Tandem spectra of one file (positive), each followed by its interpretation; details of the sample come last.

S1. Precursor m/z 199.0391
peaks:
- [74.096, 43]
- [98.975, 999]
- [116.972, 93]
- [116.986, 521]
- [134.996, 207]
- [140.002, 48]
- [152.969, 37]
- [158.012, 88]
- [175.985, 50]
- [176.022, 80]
Likely inorganic or metal-containing ion. Confidence 0.80. RT = 12.7 min

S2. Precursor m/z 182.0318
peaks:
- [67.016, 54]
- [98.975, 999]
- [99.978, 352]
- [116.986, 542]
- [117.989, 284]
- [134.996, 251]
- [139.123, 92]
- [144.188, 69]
Likely inorganic or metal-containing ion. Confidence 0.80. RT = 13.0 min

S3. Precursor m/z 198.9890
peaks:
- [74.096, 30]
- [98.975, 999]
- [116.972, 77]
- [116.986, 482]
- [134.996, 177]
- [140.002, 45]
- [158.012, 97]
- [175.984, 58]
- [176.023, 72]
Reads as calcium adduct ion (CaC4H8O5Na+). Confidence 0.61. RT = 13.0 min

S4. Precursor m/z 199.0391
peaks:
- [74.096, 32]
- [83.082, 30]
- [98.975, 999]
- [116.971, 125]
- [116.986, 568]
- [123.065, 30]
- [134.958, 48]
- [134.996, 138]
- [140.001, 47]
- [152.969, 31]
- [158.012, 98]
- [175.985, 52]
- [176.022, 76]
Likely inorganic or metal-containing ion. Confidence 0.80. RT = 11.9 min

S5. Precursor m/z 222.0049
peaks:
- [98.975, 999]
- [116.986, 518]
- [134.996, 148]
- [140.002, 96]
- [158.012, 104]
Reads as calcium adduct ion (CaC5H10O7+). Confidence 0.91. RT = 12.5 min

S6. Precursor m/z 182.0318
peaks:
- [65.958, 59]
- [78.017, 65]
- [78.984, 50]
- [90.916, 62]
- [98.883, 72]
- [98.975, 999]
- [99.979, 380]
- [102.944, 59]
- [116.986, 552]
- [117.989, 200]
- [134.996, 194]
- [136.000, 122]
Likely inorganic or metal-containing ion. Confidence 0.80. RT = 12.5 min

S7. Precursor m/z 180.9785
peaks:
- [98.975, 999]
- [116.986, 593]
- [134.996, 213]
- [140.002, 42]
Likely inorganic or metal-containing ion. Confidence 0.80. RT = 12.9 min

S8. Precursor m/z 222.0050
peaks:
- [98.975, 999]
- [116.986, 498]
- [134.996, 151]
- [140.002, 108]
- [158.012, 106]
Reads as calcium adduct ion (CaC5H10O7+). Confidence 0.91. RT = 11.6 min

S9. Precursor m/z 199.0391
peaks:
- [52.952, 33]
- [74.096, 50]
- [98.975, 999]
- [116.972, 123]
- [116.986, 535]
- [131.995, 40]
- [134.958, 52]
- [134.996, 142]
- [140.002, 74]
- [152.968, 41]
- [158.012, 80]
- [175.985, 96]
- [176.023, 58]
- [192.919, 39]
Likely inorganic or metal-containing ion. Confidence 0.80. RT = 11.4 min

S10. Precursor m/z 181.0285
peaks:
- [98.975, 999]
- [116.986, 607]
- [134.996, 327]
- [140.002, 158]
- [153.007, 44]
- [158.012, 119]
Reads as calcium adduct ion (CaC6H9N2O2+). Confidence 0.89. RT = 12.8 min

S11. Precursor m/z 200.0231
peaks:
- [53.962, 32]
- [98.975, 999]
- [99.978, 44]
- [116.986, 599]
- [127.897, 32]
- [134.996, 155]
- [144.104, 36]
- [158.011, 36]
Likely inorganic or metal-containing ion. Confidence 0.80. RT = 12.7 min

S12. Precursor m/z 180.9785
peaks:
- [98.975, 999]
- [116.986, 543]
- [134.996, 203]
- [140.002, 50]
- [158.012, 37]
Likely inorganic or metal-containing ion. Confidence 0.80. RT = 11.5 min

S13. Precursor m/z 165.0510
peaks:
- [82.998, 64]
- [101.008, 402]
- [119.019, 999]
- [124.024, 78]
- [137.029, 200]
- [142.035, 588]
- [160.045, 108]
Reads as magnesium adduct ion (MgC6H9N2O2+). Confidence 0.76. RT = 12.9 min

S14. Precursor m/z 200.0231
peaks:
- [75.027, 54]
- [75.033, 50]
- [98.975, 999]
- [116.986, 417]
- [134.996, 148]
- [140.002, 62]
Likely inorganic or metal-containing ion. Confidence 0.80. RT = 11.3 min

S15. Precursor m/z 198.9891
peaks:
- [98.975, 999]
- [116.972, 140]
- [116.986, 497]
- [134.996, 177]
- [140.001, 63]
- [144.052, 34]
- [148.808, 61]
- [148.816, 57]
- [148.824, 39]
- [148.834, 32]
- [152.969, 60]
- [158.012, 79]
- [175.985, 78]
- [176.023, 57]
Reads as calcium adduct ion (CaC4H8O5Na+). Confidence 0.61. RT = 11.9 min

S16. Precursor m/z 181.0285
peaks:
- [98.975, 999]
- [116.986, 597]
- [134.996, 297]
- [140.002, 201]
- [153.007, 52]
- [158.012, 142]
Reads as calcium adduct ion (CaC6H9N2O2+). Confidence 0.89. RT = 11.5 min

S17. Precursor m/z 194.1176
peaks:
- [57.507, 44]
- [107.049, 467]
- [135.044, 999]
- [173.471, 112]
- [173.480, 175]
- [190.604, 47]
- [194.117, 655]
The ion is C11H16NO2+. Confidence 0.99. RT = 12.5 min.
Peaks:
- m/z 194.117 C11H16NO2+ precursor
- m/z 135.044 C8H7O2+ (C3H9N lost)
- m/z 107.049 C7H7O+ (C4H9NO lost)

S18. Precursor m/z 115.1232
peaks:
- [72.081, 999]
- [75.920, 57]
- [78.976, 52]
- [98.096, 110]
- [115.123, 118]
C6H15N2+; most likely C6H14N2 as [M+H]+. No structure assigned. Confidence 0.76. RT = 12.4 min.
Peaks:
- m/z 115.123 C6H15N2+ precursor
- m/z 98.096 C6H12N+ (NH3 lost)
- m/z 72.081 C4H10N+ (C2H5N lost)

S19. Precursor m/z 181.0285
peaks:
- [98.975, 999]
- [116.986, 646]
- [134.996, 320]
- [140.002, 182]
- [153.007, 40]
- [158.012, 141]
Reads as calcium adduct ion (CaC6H9N2O2+). Confidence 0.89. RT = 12.1 min

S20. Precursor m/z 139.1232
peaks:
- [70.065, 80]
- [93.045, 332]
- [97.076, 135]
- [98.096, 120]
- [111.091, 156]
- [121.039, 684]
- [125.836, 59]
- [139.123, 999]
Best ion formula, uncertain: C8H15N2+. RT = 11.8 min

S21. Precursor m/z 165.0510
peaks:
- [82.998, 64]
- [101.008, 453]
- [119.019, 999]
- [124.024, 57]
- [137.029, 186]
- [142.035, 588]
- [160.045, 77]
Reads as magnesium adduct ion (MgC6H9N2O2+). Confidence 0.76. RT = 11.2 min

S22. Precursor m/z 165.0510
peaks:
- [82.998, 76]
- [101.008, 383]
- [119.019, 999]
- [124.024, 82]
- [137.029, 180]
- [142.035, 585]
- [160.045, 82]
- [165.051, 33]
Reads as magnesium adduct ion (MgC6H9N2O2+). Confidence 0.76. RT = 12.2 min

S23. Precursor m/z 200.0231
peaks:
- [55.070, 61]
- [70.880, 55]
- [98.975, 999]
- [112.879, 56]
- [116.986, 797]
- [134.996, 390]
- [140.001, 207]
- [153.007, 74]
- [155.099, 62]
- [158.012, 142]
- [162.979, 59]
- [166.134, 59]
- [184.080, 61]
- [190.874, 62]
Likely inorganic or metal-containing ion. Confidence 0.80. RT = 12.3 min

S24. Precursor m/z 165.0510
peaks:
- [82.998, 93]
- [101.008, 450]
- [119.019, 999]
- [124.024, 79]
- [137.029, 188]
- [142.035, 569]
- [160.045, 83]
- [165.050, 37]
Reads as magnesium adduct ion (MgC6H9N2O2+). Confidence 0.76. RT = 11.9 min

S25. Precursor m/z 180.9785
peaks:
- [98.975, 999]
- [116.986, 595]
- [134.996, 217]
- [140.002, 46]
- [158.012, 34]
Likely inorganic or metal-containing ion. Confidence 0.80. RT = 12.3 min

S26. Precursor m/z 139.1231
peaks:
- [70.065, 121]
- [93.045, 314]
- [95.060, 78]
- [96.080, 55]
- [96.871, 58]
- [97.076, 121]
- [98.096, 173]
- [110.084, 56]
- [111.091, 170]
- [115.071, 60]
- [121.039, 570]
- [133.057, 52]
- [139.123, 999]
Best ion formula, uncertain: C8H15N2+. RT = 12.5 min

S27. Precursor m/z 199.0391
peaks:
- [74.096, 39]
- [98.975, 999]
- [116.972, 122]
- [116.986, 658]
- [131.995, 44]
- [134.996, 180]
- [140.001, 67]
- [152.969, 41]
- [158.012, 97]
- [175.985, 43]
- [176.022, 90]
Likely inorganic or metal-containing ion. Confidence 0.80. RT = 12.3 min

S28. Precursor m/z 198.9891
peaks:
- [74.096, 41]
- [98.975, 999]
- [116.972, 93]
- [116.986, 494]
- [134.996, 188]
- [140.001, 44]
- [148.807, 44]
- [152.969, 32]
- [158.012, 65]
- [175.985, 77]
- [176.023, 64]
Reads as calcium adduct ion (CaC4H8O5Na+). Confidence 0.61. RT = 12.6 min

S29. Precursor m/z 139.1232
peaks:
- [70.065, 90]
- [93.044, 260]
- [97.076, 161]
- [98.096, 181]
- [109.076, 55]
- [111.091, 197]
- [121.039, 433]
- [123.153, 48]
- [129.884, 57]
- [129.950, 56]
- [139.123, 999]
Best ion formula, uncertain: C8H15N2+. RT = 12.9 min

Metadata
MS platform: Thermo Fusion
Run type: standard
Method: positive ion mode
Material: metabolite standards
Title: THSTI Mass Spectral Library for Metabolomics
